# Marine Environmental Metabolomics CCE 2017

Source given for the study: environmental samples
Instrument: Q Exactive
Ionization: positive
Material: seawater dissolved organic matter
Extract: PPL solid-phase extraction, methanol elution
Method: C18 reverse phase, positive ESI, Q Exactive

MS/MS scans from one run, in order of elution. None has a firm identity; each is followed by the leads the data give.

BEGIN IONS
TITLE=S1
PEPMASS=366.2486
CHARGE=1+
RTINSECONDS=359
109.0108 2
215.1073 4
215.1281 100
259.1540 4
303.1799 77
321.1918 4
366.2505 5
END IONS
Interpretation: Ranked ion formulas (unconfirmed): C17H36NO7+ (score 0.21, explains 41%). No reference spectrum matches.

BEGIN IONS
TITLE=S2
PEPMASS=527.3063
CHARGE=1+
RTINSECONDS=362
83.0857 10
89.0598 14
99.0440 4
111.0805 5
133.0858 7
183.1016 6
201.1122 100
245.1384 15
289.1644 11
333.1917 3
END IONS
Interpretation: [M+H]+ of C24H46O12, probably O=C(CCCCCCC(=O)OCCOCCOCCOCCO)OCCOCCOCCOCCO.
Fragment ions: m/z 83.0857 C6H11+; m/z 89.0598 C4H9O2+ (piece *CCOCCO); m/z 99.0440 C5H7O2+; m/z 111.0805 C7H11O+; m/z 133.0858 C6H13O3+ (piece *CCOCCOCCO); m/z 183.1016 C10H15O3+; m/z 201.1122 C10H17O4+; m/z 245.1384 C12H21O5+; m/z 289.1644 C14H25O6+
Chance of each structure for C24H46O12 [M+H]+: 74% O=C(CCCCCCC(=O)OCCOCCOCCOCCO)OCCOCCOCCOCCO; 26% not listed

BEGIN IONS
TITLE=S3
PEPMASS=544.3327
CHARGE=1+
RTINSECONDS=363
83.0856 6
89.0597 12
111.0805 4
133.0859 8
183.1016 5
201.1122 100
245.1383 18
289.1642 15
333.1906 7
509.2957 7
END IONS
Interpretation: [M+NH4]+ of C24H46O12; best candidate, uncertain: O=C(CCCCCCC(=O)OCCOCCOCCOCCO)OCCOCCOCCOCCO. Class: Fatty Acyls.
Fragment ions: m/z 83.0856 C6H11+; m/z 89.0597 C4H9O2+; m/z 133.0859 C6H13O3+; m/z 183.1016 C10H15O3+; m/z 201.1122 C10H17O4+; m/z 245.1383 C12H21O5+; m/z 289.1642 C14H25O6+; m/z 509.2957 C24H45O11+
Chance of each structure for C24H46O12 [M+NH4]+: 62% O=C(CCCCCCC(=O)OCCOCCOCCOCCO)OCCOCCOCCOCCO; 38% not listed

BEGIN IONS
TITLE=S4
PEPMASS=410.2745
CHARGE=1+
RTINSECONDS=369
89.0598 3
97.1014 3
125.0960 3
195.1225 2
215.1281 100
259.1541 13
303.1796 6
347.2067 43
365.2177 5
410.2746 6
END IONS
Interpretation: C19H40NO8+; most likely C19H36O8 as [M+NH4]+. No structure assigned.
Fragment ions: m/z 215.1281 C11H19O4+; m/z 347.2067 C17H31O7+; m/z 365.2177 C17H33O8+; m/z 410.2746 C19H40NO8+ precursor

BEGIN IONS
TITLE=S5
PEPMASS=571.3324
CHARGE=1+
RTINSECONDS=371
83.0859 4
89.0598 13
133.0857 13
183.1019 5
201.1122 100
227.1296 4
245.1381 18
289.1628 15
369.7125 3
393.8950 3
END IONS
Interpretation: C26H51O13+; most likely C26H50O13 as [M+H]+. No structure assigned. Class: Organooxygen compounds.
Fragment ions: m/z 89.0598 C4H9O2+; m/z 133.0857 C6H13O3+; m/z 183.1019 C10H15O3+; m/z 201.1122 C10H17O4+; m/z 245.1381 C12H21O5+

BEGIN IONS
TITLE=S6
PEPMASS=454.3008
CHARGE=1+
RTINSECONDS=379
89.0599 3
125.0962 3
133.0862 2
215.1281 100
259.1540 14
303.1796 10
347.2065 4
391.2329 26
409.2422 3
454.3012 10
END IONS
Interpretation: C21H44NO9+; most likely C21H40O9 as [M+NH4]+. No structure assigned.
Fragment ions: m/z 215.1281 C11H19O4+; m/z 391.2329 C19H35O8+; m/z 454.3012 C21H44NO9+ precursor

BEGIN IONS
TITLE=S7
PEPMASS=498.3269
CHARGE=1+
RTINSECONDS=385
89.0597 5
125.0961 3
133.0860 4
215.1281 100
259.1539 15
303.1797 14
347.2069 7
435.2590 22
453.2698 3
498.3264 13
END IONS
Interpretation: C23H48NO10+; most likely C23H44O10 as [M+NH4]+. No structure assigned.
Fragment ions: m/z 89.0597 C4H9O2+; m/z 133.0860 C6H13O3+; m/z 215.1281 C11H19O4+; m/z 259.1539 C13H23O5+; m/z 435.2590 C21H39O9+; m/z 498.3264 C23H48NO10+ precursor

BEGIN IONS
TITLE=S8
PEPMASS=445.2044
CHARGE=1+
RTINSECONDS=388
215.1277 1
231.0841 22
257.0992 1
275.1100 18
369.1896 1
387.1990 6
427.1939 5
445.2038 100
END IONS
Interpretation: Ion formula probably C19H34NaO10+.
Fragment ions: m/z 231.0841 C8H16NaO6+; m/z 275.1100 C10H20NaO7+; m/z 387.1990 C17H32NaO8+; m/z 427.1939 C19H32NaO9+; m/z 445.2038 C19H34NaO10+ precursor

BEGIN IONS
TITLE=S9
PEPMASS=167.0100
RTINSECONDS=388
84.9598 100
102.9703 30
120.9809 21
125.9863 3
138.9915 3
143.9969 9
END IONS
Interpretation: Likely calcium adduct ion: CaC3H8N2O2Na+.

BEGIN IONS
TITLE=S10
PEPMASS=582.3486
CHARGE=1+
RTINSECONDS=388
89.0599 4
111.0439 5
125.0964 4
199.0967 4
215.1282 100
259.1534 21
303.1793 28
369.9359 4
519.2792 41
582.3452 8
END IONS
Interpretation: C27H52NO12+; most likely C27H48O12 as [M+NH4]+. No structure assigned.
Fragment ions: m/z 89.0599 C4H9O2+; m/z 111.0439 C6H7O2+; m/z 215.1282 C11H19O4+; m/z 259.1534 C13H23O5+; m/z 303.1793 C15H27O6+; m/z 519.2792 C25H43O11+; m/z 582.3452 C27H52NO12+ precursor

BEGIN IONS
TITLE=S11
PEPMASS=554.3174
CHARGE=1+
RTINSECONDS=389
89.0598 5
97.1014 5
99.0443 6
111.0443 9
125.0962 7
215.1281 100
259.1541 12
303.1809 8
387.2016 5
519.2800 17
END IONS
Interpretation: C25H48NO12+; most likely C25H44O12 as [M+NH4]+. No structure assigned. Class: Carboxylic acids and derivatives.
Fragment ions: m/z 89.0598 C4H9O2+; m/z 97.1014 C7H13+; m/z 99.0443 C5H7O2+; m/z 111.0443 C6H7O2+; m/z 125.0962 C8H13O+; m/z 215.1281 C11H19O4+; m/z 259.1541 C13H23O5+; m/z 303.1809 C15H27O6+; m/z 519.2800 C25H43O11+

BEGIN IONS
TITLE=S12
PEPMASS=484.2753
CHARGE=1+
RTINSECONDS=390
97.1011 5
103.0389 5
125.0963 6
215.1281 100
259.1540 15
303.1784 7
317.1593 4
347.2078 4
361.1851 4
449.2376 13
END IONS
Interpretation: C21H42NO11+; most likely C21H38O11 as [M+NH4]+. No structure assigned. Class: Carboxylic acids and derivatives.
Fragment ions: m/z 97.1011 C7H13+; m/z 103.0389 C4H7O3+; m/z 125.0963 C8H13O+; m/z 215.1281 C11H19O4+; m/z 259.1540 C13H23O5+; m/z 449.2376 C21H37O10+
Chance of each structure for C21H38O11 [M+NH4]+: 12% O=C(O)CCCCCCCC(=O)OCCOCCOCCOCCOCCOCC(=O)O (in silico); 88% not listed

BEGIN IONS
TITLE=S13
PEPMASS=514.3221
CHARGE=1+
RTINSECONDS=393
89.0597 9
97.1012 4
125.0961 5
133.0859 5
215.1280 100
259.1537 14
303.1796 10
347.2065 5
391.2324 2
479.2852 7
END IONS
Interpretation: C23H48NO11+; most likely C23H44O11 as [M+NH4]+. No structure assigned.
Fragment ions: m/z 89.0597 C4H9O2+; m/z 97.1012 C7H13+; m/z 125.0961 C8H13O+; m/z 133.0859 C6H13O3+; m/z 215.1280 C11H19O4+; m/z 259.1537 C13H23O5+; m/z 479.2852 C23H43O10+
Chance of each structure for C23H44O11 [M+NH4]+: 15% O=C(O)CCCCCCCC(=O)OCCOCCOCCOCCOCCOCCOCCO (in silico); 7% O=C(CCCCCCCC(=O)OCCOCCOCCOCCO)OCCOCCOCCO (in silico); 78% not listed

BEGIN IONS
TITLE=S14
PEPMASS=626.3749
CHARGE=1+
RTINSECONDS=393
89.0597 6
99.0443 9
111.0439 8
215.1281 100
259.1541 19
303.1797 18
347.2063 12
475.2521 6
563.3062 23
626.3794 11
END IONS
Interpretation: Ranked ion formulas (unconfirmed): C29H56NO13+ (score 0.76, explains 88%). If right, neutral C29H52O13, [M+NH4]+. Under C29H56NO13+: fragment formulas: 563.3062 C27H47O12+, 347.2063 C17H31O7+, 303.1797 C15H27O6+, 259.1541 C13H23O5+, 215.1281 C11H19O4+, 111.0439 C6H7O2+, 99.0443 C5H7O2+, 89.0597 C4H9O2+. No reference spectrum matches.

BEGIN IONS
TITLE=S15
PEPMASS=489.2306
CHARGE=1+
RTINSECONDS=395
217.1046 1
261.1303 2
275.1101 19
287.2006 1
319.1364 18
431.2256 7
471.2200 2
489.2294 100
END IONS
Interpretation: C21H38NaO11+; most likely C21H38O11 as [M+Na]+. No structure assigned. Class: Carboxylic acids and derivatives. Another ion of the same compound would help confirm this.
Fragment ions: m/z 261.1303 C10H22NaO6+; m/z 275.1101 C10H20NaO7+; m/z 319.1364 C12H24NaO8+; m/z 431.2256 C19H36NaO9+; m/z 471.2200 C21H36NaO10+; m/z 489.2294 C21H38NaO11+ precursor

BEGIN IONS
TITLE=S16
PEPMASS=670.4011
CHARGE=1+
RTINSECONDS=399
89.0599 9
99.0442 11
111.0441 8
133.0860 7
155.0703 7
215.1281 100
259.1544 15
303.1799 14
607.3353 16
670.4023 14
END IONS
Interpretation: Ranked ion formulas (unconfirmed): C31H60NO14+ (score 0.73, explains 87%). If right, neutral C31H56O14, [M+NH4]+. Under C31H60NO14+: peaks explained: 607.3353 C29H51O13+, 303.1799 C15H27O6+, 259.1544 C13H23O5+, 215.1281 C11H19O4+, 155.0703 C8H11O3+, 133.0860 C6H13O3+, 111.0441 C6H7O2+, 99.0442 C5H7O2+, 89.0599 C4H9O2+. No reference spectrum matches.

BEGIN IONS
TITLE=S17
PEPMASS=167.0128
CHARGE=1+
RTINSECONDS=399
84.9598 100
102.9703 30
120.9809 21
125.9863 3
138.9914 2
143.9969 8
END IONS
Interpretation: Likely inorganic or metal-containing ion.

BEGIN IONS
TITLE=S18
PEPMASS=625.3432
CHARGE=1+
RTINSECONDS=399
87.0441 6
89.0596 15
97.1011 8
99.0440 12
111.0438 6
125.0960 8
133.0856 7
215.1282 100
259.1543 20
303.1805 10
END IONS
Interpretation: Ion formula probably C29H53O14+. Class: Carboxylic acids and derivatives.
Fragment ions: m/z 87.0441 C4H7O2+; m/z 89.0596 C4H9O2+; m/z 97.1011 C7H13+; m/z 99.0440 C5H7O2+; m/z 111.0438 C6H7O2+; m/z 125.0960 C8H13O+; m/z 133.0856 C6H13O3+; m/z 215.1282 C11H19O4+; m/z 259.1543 C13H23O5+; m/z 303.1805 C15H27O6+

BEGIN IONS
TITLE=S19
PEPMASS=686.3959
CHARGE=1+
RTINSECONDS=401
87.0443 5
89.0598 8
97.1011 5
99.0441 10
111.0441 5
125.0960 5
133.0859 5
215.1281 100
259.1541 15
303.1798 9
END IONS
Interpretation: C31H60NO15+; most likely C31H56O15 as [M+NH4]+. No structure assigned.
Fragment ions: m/z 87.0443 C4H7O2+; m/z 89.0598 C4H9O2+; m/z 97.1011 C7H13+; m/z 99.0441 C5H7O2+; m/z 111.0441 C6H7O2+; m/z 125.0960 C8H13O+; m/z 133.0859 C6H13O3+; m/z 215.1281 C11H19O4+; m/z 259.1541 C13H23O5+; m/z 303.1798 C15H27O6+

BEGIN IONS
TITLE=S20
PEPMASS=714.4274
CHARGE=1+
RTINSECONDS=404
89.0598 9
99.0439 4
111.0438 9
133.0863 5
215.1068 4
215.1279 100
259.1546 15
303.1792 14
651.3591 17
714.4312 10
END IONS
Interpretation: Ranked ion formulas (unconfirmed): C33H64NO15+ (score 0.65, explains 100%). If right, neutral C33H60O15, [M+NH4]+. Under C33H64NO15+: peaks explained: 651.3591 C31H55O14+, 303.1792 C15H27O6+, 259.1546 C13H23O5+, 215.1279 C11H19O4+, 133.0863 C6H13O3+, 111.0438 C6H7O2+, 89.0598 C4H9O2+. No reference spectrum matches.

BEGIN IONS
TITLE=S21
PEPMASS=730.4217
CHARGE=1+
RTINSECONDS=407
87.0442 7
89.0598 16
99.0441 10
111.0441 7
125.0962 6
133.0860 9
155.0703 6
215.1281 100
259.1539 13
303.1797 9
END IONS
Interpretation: Ranked ion formulas (unconfirmed): C33H64NO16+ (score 0.58, explains 97%). If right, neutral C33H60O16, [M+NH4]+. Under C33H64NO16+: main product ions: 303.1797 C15H27O6+, 259.1539 C13H23O5+, 215.1281 C11H19O4+, 155.0703 C8H11O3+, 133.0860 C6H13O3+, 125.0962 C8H13O+, 111.0441 C6H7O2+, 99.0441 C5H7O2+, 89.0598 C4H9O2+, 87.0442 C4H7O2+. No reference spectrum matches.

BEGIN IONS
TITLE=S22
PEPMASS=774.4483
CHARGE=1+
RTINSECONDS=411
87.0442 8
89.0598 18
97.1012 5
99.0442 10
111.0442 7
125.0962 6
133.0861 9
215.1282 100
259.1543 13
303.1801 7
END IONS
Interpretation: Low-mass fragments fit 133.0861 C6H13O3+, 125.0962 C8H13O+, 111.0442 C6H7O2+, 99.0442 C5H7O2+, 97.1012 C7H13+, 89.0598 C4H9O2+, 87.0442 C4H7O2+. Often a marker: 89.0598 (polyethylene glycol unit); isomers are possible. No formula scored well. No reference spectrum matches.

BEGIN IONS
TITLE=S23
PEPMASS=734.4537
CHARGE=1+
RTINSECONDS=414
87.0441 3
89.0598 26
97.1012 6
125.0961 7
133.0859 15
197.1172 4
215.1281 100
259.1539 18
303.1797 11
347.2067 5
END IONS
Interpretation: C33H68NO16+; most likely C33H64O16 as [M+NH4]+. No structure assigned.
Fragment ions: m/z 89.0598 C4H9O2+; m/z 97.1012 C7H13+; m/z 125.0961 C8H13O+; m/z 133.0859 C6H13O3+; m/z 215.1281 C11H19O4+; m/z 259.1539 C13H23O5+; m/z 303.1797 C15H27O6+; m/z 347.2067 C17H31O7+

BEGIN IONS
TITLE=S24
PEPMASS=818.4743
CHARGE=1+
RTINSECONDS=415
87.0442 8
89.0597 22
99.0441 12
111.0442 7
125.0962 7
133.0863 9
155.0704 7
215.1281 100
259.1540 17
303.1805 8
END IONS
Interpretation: Low-mass fragments fit 155.0704 C8H11O3+, 133.0863 C6H13O3+, 125.0962 C8H13O+, 111.0442 C6H7O2+, 99.0441 C5H7O2+, 89.0597 C4H9O2+, 87.0442 C4H7O2+. Often a marker: 89.0597 (polyethylene glycol unit); isomers are possible. No formula scored well. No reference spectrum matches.

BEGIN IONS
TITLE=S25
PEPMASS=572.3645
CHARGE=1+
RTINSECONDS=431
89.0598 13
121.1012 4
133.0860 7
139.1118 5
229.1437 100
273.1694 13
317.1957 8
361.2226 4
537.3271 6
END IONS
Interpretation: [M+NH4]+ of C26H50O12; best candidate, uncertain: O=C(CCCCCCCCC(=O)OCCOCCOCCOCCO)OCCOCCOCCOCCO.
Fragment ions: m/z 89.0598 C4H9O2+; m/z 121.1012 C9H13+; m/z 133.0860 C6H13O3+; m/z 139.1118 C9H15O+; m/z 229.1437 C12H21O4+; m/z 273.1694 C14H25O5+; m/z 537.3271 C26H49O11+
Chance of each structure for C26H50O12 [M+NH4]+: 67% O=C(CCCCCCCCC(=O)OCCOCCOCCOCCO)OCCOCCOCCOCCO; 33% not listed

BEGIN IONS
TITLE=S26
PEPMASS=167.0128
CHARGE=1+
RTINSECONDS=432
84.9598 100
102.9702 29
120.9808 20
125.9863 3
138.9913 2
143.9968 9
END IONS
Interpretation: Likely inorganic or metal-containing ion.

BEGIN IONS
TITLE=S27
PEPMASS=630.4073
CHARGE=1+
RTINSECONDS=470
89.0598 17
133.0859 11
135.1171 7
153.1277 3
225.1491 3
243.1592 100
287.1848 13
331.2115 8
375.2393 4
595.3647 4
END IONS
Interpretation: C29H60NO13+; most likely C29H56O13 as [M+NH4]+. No structure assigned.
Fragment ions: m/z 89.0598 C4H9O2+; m/z 133.0859 C6H13O3+; m/z 135.1171 C10H15+; m/z 243.1592 C13H23O4+; m/z 287.1848 C15H27O5+; m/z 331.2115 C17H31O6+
Chance of each structure for C29H56O13 [M+NH4]+: 9% O=C(O)CCCCCCCCCC(=O)OCCOCCOCCOCCOCCOCCOCCOCCOCCO (in silico); 3% O=C(CCCCCCCCCC(=O)OCCOCCOCCOCCOCCO)OCCOCCOCCOCCO (in silico); 88% not listed

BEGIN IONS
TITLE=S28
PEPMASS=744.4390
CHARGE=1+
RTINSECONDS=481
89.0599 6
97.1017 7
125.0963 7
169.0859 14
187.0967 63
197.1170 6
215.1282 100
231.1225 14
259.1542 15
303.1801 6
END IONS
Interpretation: [M+NH4]+ of C34H62O16; a weak lead is O=C(CCCCCCC(=O)OCCOCCOCCOC(=O)CCCCCCC(=O)OCCOCCOCCO)OCCOCCOCCO or something close to it.
Fragment ions: m/z 89.0599 C4H9O2+; m/z 97.1017 C7H13+; m/z 125.0963 C8H13O+; m/z 169.0859 C9H13O3+; m/z 187.0967 C9H15O4+; m/z 197.1170 C11H17O3+; m/z 215.1282 C11H19O4+; m/z 231.1225 C11H19O5+; m/z 259.1542 C13H23O5+; m/z 303.1801 C15H27O6+

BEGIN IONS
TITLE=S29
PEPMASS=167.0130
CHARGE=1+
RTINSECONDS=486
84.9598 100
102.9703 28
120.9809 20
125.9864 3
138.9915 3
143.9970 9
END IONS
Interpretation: Likely inorganic or metal-containing ion.

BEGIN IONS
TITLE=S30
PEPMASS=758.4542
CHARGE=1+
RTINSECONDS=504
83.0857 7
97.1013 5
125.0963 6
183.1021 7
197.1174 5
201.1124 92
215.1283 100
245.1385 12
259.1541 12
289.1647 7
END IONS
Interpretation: C35H68NO16+; most likely C35H64O16 as [M+NH4]+. No structure assigned. Class: Carboxylic acids and derivatives.
Fragment ions: m/z 83.0857 C6H11+; m/z 97.1013 C7H13+; m/z 125.0963 C8H13O+; m/z 183.1021 C10H15O3+; m/z 197.1174 C11H17O3+; m/z 201.1124 C10H17O4+; m/z 215.1283 C11H19O4+; m/z 245.1385 C12H21O5+; m/z 259.1541 C13H23O5+; m/z 289.1647 C14H25O6+
Chance of each structure for C35H64O16 [M+NH4]+: 15% O=C(O)CCCCCCCC(=O)OCCOCCOCCOCCOCCOCCOCCOCCOCCOC(=O)CCCCCCC(=O)O (in silico); 85% not listed

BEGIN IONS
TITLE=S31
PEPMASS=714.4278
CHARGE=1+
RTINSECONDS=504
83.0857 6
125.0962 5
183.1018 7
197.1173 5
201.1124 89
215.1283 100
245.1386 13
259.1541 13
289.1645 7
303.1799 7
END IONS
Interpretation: C33H64NO15+; most likely C33H60O15 as [M+NH4]+. No structure assigned. Class: Carboxylic acids and derivatives.
Fragment ions: m/z 83.0857 C6H11+; m/z 125.0962 C8H13O+; m/z 183.1018 C10H15O3+; m/z 197.1173 C11H17O3+; m/z 201.1124 C10H17O4+; m/z 215.1283 C11H19O4+; m/z 245.1386 C12H21O5+; m/z 259.1541 C13H23O5+; m/z 289.1645 C14H25O6+; m/z 303.1799 C15H27O6+
Chance of each structure for C33H60O15 [M+NH4]+: 17% O=C(O)CCCCCCCC(=O)OCCOCCOCCOCCOCCOCCOCCOCCOC(=O)CCCCCCC(=O)O (in silico); 83% not listed

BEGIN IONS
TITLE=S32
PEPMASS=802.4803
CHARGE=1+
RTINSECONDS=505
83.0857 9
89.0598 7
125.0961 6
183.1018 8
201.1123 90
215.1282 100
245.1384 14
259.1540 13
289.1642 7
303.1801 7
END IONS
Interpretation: C37H72NO17+; most likely C37H68O17 as [M+NH4]+. No structure assigned. Class: Carboxylic acids and derivatives.
Fragment ions: m/z 83.0857 C6H11+; m/z 89.0598 C4H9O2+; m/z 125.0961 C8H13O+; m/z 183.1018 C10H15O3+; m/z 201.1123 C10H17O4+; m/z 215.1282 C11H19O4+; m/z 245.1384 C12H21O5+; m/z 259.1540 C13H23O5+; m/z 289.1642 C14H25O6+; m/z 303.1801 C15H27O6+
Chance of each structure for C37H68O17 [M+NH4]+: 20% O=C(O)CCCCCCCC(=O)OCCOCCOCCOCCOCCOCCOCCOCCOCCOCCOC(=O)CCCCCCC(=O)O (in silico); 80% not listed

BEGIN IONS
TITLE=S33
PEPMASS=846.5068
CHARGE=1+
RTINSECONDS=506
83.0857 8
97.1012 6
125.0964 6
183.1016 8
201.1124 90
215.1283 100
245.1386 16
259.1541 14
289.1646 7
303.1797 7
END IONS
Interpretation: C39H76NO18+; most likely C39H72O18 as [M+NH4]+. No structure assigned.
Fragment ions: m/z 83.0857 C6H11+; m/z 97.1012 C7H13+; m/z 125.0964 C8H13O+; m/z 183.1016 C10H15O3+; m/z 201.1124 C10H17O4+; m/z 215.1283 C11H19O4+; m/z 245.1386 C12H21O5+; m/z 259.1541 C13H23O5+; m/z 289.1646 C14H25O6+; m/z 303.1797 C15H27O6+
Chance of each structure for C39H72O18 [M+NH4]+: 22% O=C(O)CCCCCCCC(=O)OCCOCCOCCOCCOCCOCCOCCOCCOCCOCCOCCOC(=O)CCCCCCC(=O)O (in silico); 78% not listed

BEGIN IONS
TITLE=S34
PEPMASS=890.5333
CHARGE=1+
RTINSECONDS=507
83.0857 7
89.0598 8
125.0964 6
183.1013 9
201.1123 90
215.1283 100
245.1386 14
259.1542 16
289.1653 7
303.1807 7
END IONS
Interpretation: Ion formula probably C41H80NO19+.
Fragment ions: m/z 83.0857 C6H11+; m/z 89.0598 C4H9O2+; m/z 125.0964 C8H13O+; m/z 183.1013 C10H15O3+; m/z 201.1123 C10H17O4+; m/z 215.1283 C11H19O4+; m/z 245.1386 C12H21O5+; m/z 259.1542 C13H23O5+; m/z 289.1653 C14H25O6+; m/z 303.1807 C15H27O6+
Chance of each structure for C41H76O19 [M+NH4]+: 13% O=C(O)CCCCCCCC(=O)OCCOCCOCCOCCOCCOCCOCCOCCOCCOCCOCCOCCOC(=O)CCCCCCC(=O)O (in silico); 87% not listed
